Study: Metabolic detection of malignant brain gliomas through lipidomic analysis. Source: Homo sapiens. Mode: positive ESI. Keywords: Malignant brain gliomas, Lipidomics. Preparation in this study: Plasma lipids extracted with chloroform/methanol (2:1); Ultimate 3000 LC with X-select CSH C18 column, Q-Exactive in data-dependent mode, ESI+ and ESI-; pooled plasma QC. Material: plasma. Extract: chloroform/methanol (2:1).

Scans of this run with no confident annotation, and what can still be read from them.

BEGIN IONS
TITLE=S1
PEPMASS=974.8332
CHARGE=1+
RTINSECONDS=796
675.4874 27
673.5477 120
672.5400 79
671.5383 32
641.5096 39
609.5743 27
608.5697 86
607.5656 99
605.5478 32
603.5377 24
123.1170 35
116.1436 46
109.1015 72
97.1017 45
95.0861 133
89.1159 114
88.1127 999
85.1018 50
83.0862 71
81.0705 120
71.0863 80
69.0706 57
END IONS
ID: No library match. No confident formula. Small ions: 109.1015 C8H13+, 95.0861 C7H11+, 88.1127 C5H14N+, 83.0862 C6H11+, 81.0705 C6H9+, 71.0863 C5H11+, 69.0706 C5H9+.

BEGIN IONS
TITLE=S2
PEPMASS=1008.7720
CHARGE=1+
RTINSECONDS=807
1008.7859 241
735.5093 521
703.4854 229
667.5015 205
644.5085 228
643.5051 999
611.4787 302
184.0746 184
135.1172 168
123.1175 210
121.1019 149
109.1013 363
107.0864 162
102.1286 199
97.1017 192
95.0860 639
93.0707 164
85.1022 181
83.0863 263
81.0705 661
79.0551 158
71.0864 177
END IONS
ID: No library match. No confident formula. Small ions: 135.1172 C10H15+, 123.1175 C9H15+, 121.1019 C9H13+, 109.1013 C8H13+, 107.0864 C8H11+, 102.1286 C6H16N+, 97.1017 C7H13+, 95.0860 C7H11+, 93.0707 C7H9+, 85.1022 C6H13+, 83.0863 C6H11+, 81.0705 C6H9+, 79.0551 C6H7+, 71.0864 C5H11+.

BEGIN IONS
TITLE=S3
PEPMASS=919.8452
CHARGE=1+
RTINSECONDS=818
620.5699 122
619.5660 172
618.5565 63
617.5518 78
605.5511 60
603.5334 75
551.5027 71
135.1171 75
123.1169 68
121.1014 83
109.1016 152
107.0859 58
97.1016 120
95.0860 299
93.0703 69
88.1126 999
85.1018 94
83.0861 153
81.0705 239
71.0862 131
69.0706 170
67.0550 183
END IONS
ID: Tentative composition C57H111N2O6+. This ion alone may not settle the call. (p = 0.87).
Annotated peaks: 551.5027: C35H67O4+; 135.1171: C10H15+; 123.1169: C9H15+; 121.1014: C9H13+; 109.1016: C8H13+; 107.0859: C8H11+; 97.1016: C7H13+; 95.0860: C7H11+; 93.0703: C7H9+; 88.1126: C5H14N+; 85.1018: C6H13+; 83.0861: C6H11+; 81.0705: C6H9+; 71.0862: C5H11+; 69.0706: C5H9+; 67.0550: C5H7+

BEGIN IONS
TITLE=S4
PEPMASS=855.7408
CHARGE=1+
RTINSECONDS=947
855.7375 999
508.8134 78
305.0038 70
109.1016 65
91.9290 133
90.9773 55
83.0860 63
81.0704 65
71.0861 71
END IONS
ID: Tentative composition C50H99N2O8+.
